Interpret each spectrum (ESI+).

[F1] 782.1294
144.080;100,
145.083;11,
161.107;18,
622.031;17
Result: Fragments with one fitting formula: 161.107 C10H13N2+, 144.080 C10H10N+. No confident formula. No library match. Elutes at 77 s.

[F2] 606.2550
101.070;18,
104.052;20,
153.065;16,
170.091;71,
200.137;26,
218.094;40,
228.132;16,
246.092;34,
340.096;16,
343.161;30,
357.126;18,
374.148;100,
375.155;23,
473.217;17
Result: Fragments with one fitting formula: 101.070 C4H9N2O+. No confident formula. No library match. Elutes at 79 s.

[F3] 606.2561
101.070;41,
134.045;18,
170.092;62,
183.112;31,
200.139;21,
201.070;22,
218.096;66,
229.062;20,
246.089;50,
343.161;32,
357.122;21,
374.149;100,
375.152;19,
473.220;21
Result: Fragments with one fitting formula: 101.070 C4H9N2O+. No confident formula. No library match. Elutes at 90 s.

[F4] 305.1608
70.065;60 (C4H8N+),
112.087;58 (C5H10N3+),
117.033;23 (C8H5O+),
123.080;13 (C8H11O+),
145.028;87 (C9H5O2+),
177.054;100 (C10H9O3+),
178.061;7 (C8H8N3O2+),
179.067;5,
305.160;5 (C15H21N4O3+ precursor)
Result: C15H21N4O3+; most likely C15H20N4O3 as [M+H]+. No structure assigned. Likely class: Cinnamic acids and derivatives. Elutes at 214 s.
Ranked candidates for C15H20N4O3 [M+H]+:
COc1cc(C=CC(=O)NC2CCCN2C(=N)N)ccc1O (in silico) 0.17
COc1ccc(C=CC(=O)NC2CCCN2C(=N)N)cc1O 0.06
something else 0.77

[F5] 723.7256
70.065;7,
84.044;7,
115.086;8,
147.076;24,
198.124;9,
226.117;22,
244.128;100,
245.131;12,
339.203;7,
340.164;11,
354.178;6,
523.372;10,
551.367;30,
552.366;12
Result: Fragments with one fitting formula: 115.086 C5H11N2O+, 84.044 C4H6NO+, 70.065 C4H8N+. No confident formula. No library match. Elutes at 230 s.

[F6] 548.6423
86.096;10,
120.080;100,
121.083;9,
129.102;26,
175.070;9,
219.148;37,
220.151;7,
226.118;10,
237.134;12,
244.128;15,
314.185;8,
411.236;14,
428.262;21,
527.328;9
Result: Fragments with one fitting formula: 120.080 C8H10N+, 86.096 C5H12N+. Commonly read as 120.080 (phenylalanine immonium), though other structures fit. No confident formula. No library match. Elutes at 245 s.

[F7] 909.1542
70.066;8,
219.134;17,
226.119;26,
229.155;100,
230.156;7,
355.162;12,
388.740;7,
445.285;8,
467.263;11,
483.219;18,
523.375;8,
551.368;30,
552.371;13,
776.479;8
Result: Fragments with one fitting formula: 70.066 C4H8N+. No confident formula. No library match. Elutes at 249 s.

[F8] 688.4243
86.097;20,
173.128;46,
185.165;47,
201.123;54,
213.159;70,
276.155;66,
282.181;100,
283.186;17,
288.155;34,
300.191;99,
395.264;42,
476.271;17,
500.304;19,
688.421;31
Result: Fragments with one fitting formula: 86.097 C5H12N+. Commonly read as 86.097 (leucine or isoleucine immonium), though other structures fit. No confident formula. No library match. Elutes at 253 s.

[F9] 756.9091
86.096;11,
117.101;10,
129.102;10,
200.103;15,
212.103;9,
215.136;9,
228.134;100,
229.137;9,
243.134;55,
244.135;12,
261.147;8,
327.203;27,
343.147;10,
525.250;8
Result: Fragments with one fitting formula: 129.102 C6H13N2O+, 117.101 C5H13N2O+, 86.096 C5H12N+. No confident formula. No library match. Elutes at 282 s.

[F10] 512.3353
104.107;22 (C5H14NO+),
124.999;5 (C2H6O4P+),
184.072;100 (C5H15NO4P+),
185.077;10,
494.324;7 (C24H49NO7P+ loss of H2O),
512.333;18 (C24H51NO8P+ precursor)
Result: Tentatively the lipid LPC 16:0;O (C24H50NO8P, [M+H]+). Elutes at 353 s.

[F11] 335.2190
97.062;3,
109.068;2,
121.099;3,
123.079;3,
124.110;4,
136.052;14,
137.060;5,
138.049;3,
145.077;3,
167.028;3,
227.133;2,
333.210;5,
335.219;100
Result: Ion formula probably C20H31O4+. This scan alone may not settle the call. Elutes at 364 s.

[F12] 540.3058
104.107;44 (C5H14NO+),
123.041;23,
123.080;11 (C8H11O+),
146.983;28 (C4H4O4P+),
184.073;12,
193.085;12 (C11H13O3+),
197.077;11 (C8H14NaO4+),
209.078;14,
223.095;22,
235.129;11 (C12H20NaO3+),
295.115;11,
481.233;100 (C23H39NaO7P+ loss of C3H9N),
482.237;24,
540.306;11 (C26H48NNaO7P+ precursor)
Result: Tentatively the lipid LPC 18:3 (C26H48NO7P, [M+Na]+). Elutes at 392 s.

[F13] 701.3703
123.041;12,
137.056;8 (C6H10NaO2+),
197.078;6 (C8H14NaO4+),
209.081;6,
223.089;4,
237.113;10,
267.120;4,
269.132;3 (C21H17+),
271.116;4 (C13H19O6+),
283.115;4,
311.142;4 (C23H19O+),
397.180;3 (C18H30NaO8+),
539.316;12 (C27H48NaO9+),
701.371;100 (C33H58NaO14+ precursor)
Result: Ion formula probably C33H58NaO14+. This scan alone may not settle the call. Elutes at 396 s.

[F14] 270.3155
85.102;1 (C6H13+),
102.127;4 (C6H16N+),
111.081;2,
123.081;2,
184.204;1 (C12H26N+ loss of C6H14),
186.221;32 (C12H28N+ loss of C6H12),
187.223;4,
191.106;1,
270.315;100 (C18H40N+ precursor)
Result: Ion formula C18H40N+; adduct and structure open. This scan alone may not settle the call. Elutes at 405 s.

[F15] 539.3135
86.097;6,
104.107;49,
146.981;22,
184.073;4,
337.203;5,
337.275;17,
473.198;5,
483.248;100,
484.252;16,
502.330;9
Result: Neutral losses: C4H8 to 483.248. Fragments with one fitting formula: 104.107 C5H14NO+, 86.097 C5H12N+. Commonly read as 104.107 (choline), though other structures fit. No confident formula. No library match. Elutes at 409 s.

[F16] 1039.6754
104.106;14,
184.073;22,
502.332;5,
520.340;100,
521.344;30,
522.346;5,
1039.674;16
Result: Ion formula probably C52H101N2O14P2+. Much of the strong signal is not assigned to this ion. Elutes at 410 s.

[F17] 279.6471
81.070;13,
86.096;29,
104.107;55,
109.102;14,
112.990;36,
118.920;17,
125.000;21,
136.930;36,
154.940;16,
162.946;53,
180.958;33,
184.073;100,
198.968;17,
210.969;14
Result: Likely inorganic or metal-containing ion. This scan alone may not settle the call. Elutes at 410 s.

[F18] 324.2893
67.054;35 (C5H7+),
81.069;69 (C6H9+),
93.069;23 (C7H9+),
95.084;100 (C7H11+),
97.062;21,
105.069;26 (C8H9+),
107.086;25 (C8H11+),
109.100;38 (C8H13+),
119.085;22 (C9H11+),
121.100;20 (C9H13+),
133.100;20 (C10H13+),
147.117;24 (C11H15+),
306.279;54 (C20H36NO+ loss of H2O),
307.262;24 (C20H35O2+ loss of NH3)
Result: C20H38NO2+; most likely C20H37NO2 as [M+H]+. No structure assigned. Elutes at 460 s.

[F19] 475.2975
123.041;4,
137.058;6,
197.078;5,
209.080;4,
251.046;96 (C12H12O4P+),
252.051;11,
253.059;4,
307.109;100 (C16H20O4P+),
308.113;15,
309.110;4,
363.172;74 (C20H28O4P+),
364.178;18,
419.230;6
Result: C28H44O4P+; most likely C28H43O4P as [M+H]+. No structure assigned. Likely class: Organic phosphoric acids and derivatives. Elutes at 500 s.
Ranked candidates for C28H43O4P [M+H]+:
bis(2,4-ditert-butylphenyl) hydrogen phosphate, CC(C)(C)c1ccc(OP(=O)(O)Oc2ccc(C(C)(C)C)cc2C(C)(C)C)c(C(C)(C)C)c1 0.30
bis(2,6-ditert-butylphenyl) hydrogen phosphate, CC(C)(C)c1cccc(C(C)(C)C)c1OP(=O)(O)Oc1c(C(C)(C)C)cccc1C(C)(C)C 0.07
CC(C)(C)CC(C)(C)c1ccc(OP(=O)(O)Oc2ccc(C(C)(C)CC(C)(C)C)cc2)cc1 0.04
bis(3,5-ditert-butylphenyl) hydrogen phosphate, CC(C)(C)c1cc(OP(=O)(O)Oc2cc(C(C)(C)C)cc(C(C)(C)C)c2)cc(C(C)(C)C)c1 0.03
something else 0.56

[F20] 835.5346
184.072;18 (C9H12O4+•),
239.235;6 (C16H31O+),
263.236;5 (C18H31O+),
575.503;100 (C37H67O4+),
576.507;41,
577.511;8
Result: Tentatively the lipid PI 34:2 (C43H79O13P, [M+H]+). Elutes at 517 s.

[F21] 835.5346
184.073;12 (C9H12O4+•),
239.237;4 (C16H31O+),
263.237;4 (C18H31O+),
313.274;4 (C19H37O3+),
575.504;100 (C37H67O4+),
576.508;45,
577.510;8
Result: Tentatively the lipid PI 34:2 (C43H79O13P, [M+H]+). Elutes at 519 s.

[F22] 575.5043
81.069;17 (C6H9+),
95.085;48 (C7H11+),
107.085;19 (C8H11+),
109.102;23 (C8H13+),
123.041;30,
123.080;16 (C8H11O+),
135.116;18 (C10H15+),
195.097;22,
197.080;25 (C10H13O4+),
209.078;18,
237.106;17,
329.157;23,
573.408;18,
575.504;100 (C37H67O4+ precursor)
Result: Ion formula C37H67O4+; adduct and structure open. This scan alone may not settle the call. Elutes at 521 s.

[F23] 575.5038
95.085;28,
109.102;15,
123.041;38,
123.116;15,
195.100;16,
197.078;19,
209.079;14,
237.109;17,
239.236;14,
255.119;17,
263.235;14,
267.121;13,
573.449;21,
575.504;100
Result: Ion formula probably C37H67O4+. This scan alone may not settle the call. Elutes at 553 s.

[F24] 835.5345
184.073;14 (C9H12O4+•),
239.236;5 (C16H31O+),
263.237;5 (C18H31O+),
575.503;100 (C37H67O4+),
576.506;43,
577.509;8
Result: Tentatively the lipid PI 34:2 (C43H79O13P, [M+H]+). Elutes at 562 s.

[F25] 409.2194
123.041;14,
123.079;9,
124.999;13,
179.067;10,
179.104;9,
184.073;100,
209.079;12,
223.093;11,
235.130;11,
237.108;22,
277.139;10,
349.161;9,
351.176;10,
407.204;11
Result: No confident formula. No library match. Elutes at 606 s.

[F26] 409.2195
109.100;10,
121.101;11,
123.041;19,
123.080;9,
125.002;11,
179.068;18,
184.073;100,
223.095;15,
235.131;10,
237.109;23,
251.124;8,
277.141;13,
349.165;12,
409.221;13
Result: Fragments with one fitting formula: 121.101 C9H13+. No confident formula. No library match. Elutes at 609 s.

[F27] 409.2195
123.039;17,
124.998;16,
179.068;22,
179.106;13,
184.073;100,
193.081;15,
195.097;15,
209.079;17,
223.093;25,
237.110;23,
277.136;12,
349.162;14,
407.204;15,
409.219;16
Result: No confident formula. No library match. Elutes at 615 s.

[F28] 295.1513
107.085;11 (C8H11+),
123.041;15,
123.080;20 (C8H11O+),
137.095;13,
165.088;10 (C6H9N6+),
179.067;78 (C6H7N6O+),
195.099;23 (C7H11N6O+),
223.091;12,
235.093;35 (C9H11N6O2+ loss of C3H8O),
235.131;20,
237.109;100,
293.135;10,
293.170;12,
295.149;27 (C12H19N6O3+ precursor)
Result: Ion formula probably C12H19N6O3+. This spectrum alone may not be enough to confirm it. Elutes at 619 s.
Ranked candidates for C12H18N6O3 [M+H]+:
Puromycin aminonucleoside, CN(C)c1ncnc2c1ncn2C1OC(CO)C(N)C1O 0.44
CN(C)c1ncnc2c1ncn2C1OC(CO)C(O)C1N 0.03
something else 0.53

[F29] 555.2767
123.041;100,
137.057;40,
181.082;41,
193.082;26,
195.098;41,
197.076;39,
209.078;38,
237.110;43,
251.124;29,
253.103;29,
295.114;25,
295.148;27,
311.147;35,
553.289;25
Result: Tentative formulas, best first: C26H44NaO11+ 0.11. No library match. Elutes at 623 s.

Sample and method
Source given for the study: food metagenome
Mass spectrometer: maXis
Extract: ethanol
Method: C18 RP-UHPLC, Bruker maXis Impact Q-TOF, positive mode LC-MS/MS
Material: food and beverage
Data set: Global Foodomics dataset 3500
